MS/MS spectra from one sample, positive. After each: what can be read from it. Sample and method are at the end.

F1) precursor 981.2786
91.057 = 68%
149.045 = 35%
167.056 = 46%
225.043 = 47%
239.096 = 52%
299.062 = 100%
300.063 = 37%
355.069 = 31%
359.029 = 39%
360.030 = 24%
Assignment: Fragments with one fitting formula: 149.045 C5H9O5+. No confident formula. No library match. Observed at 12.7 min.

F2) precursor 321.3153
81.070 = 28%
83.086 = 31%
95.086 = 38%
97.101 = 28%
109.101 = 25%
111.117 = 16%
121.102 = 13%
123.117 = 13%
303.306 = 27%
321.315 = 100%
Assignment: C22H41O+; most likely C22H42O2 as [M+H-H2O]+. No structure assigned. Observed at 12.4 min.
Annotated peaks: 81.070 C6H9+; 83.086 C6H11+; 95.086 C7H11+; 97.101 C7H13+; 109.101 C8H13+; 111.117 C8H15+; 121.102 C9H13+; 123.117 C9H15+; 303.306 C22H39+; 321.315 precursor

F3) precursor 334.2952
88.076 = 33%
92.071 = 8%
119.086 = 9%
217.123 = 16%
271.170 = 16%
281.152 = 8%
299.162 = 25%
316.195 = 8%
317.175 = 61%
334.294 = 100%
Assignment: Ion formula C18H40NO4+; adduct and structure open. Another ion of the same compound would help confirm this. Observed at 9.5 min.

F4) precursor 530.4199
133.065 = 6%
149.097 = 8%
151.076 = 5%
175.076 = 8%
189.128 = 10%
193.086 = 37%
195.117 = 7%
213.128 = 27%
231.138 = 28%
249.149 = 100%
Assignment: Best ion formula, uncertain: C33H56NO4+. Observed at 11.7 min.
Annotated peaks: 133.065 C9H9O+; 149.097 C10H13O+; 151.076 C9H11O2+; 175.076 C11H11O2+; 189.128 C13H17O+; 193.086 C11H13O3+; 195.117 C15H15+; 213.128 C15H17O+; 231.138 C15H19O2+; 249.149 C15H21O3+

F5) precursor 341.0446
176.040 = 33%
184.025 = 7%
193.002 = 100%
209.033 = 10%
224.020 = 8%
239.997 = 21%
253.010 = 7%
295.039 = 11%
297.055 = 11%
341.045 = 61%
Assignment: Neutral losses: CO2 to 297.055, CH2O2 to 295.039. No confident formula. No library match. Observed at 8.0 min.

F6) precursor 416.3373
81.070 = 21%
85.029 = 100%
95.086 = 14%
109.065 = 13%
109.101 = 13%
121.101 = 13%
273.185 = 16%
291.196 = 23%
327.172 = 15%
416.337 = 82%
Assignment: Ion formula C23H46NO5+; adduct and structure open. Class: Fatty Acyls. A better scan would help confirm this. Observed at 8.9 min.
Annotated peaks: 81.070 C6H9+; 85.029 C4H5O2+; 95.086 C7H11+; 109.065 C7H9O+; 109.101 C8H13+; 121.101 C9H13+; 416.337 precursor

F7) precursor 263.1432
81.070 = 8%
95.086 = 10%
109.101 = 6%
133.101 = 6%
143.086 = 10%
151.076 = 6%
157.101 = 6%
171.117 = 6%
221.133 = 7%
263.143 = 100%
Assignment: Best ion formula, uncertain: C19H19O+. Observed at 10.9 min.
Annotated peaks: 81.070 C6H9+; 95.086 C7H11+; 109.101 C8H13+; 133.101 C10H13+; 143.086 C11H11+; 157.101 C12H13+; 171.117 C13H15+; 221.133 C17H17+; 263.143 precursor

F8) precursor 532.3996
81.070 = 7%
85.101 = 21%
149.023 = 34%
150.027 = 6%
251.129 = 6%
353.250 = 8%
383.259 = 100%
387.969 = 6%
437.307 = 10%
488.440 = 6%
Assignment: Fragments with one fitting formula: 85.101 C6H13+, 81.070 C6H9+. No confident formula. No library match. Observed at 11.3 min.

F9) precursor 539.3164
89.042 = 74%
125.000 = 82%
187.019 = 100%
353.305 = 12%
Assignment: Tentative formulas, best first: C26H52O7PS+ (100% of fragment height). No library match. Observed at 10.6 min.

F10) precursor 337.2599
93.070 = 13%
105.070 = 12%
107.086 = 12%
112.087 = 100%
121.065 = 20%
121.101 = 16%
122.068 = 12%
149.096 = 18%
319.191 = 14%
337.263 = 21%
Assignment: Fragments with one fitting formula: 121.101 C9H13+, 121.065 C8H9O+, 112.087 C5H10N3+, 107.086 C8H11+, 105.070 C8H9+, 93.070 C7H9+. Tentative formulas, best first: C18H33N4O2+ (77% of fragment height). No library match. Observed at 8.5 min.

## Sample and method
Source given for the study: environmental samples
MS platform: Q Exactive
Preparation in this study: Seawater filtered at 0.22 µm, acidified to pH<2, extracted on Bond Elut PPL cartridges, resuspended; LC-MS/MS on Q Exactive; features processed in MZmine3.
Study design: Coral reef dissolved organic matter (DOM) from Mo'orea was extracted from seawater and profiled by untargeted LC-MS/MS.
Setting: coral reef, Mo'orea
Material: seawater DOM (PPL extract)
Method: Q Exactive LC-MS/MS, PPL extract
Data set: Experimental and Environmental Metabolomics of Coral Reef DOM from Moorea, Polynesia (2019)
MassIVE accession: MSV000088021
